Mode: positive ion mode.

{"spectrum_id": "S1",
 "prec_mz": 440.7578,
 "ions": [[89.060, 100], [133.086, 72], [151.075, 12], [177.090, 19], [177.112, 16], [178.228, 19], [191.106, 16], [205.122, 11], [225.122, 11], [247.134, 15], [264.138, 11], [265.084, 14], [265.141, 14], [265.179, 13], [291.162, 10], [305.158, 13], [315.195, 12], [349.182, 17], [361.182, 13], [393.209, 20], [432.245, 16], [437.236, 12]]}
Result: Fragments with one fitting formula: 133.086 C6H13O3+, 89.060 C4H9O2+. CE 20.

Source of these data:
Study organism: Homo sapiens
Data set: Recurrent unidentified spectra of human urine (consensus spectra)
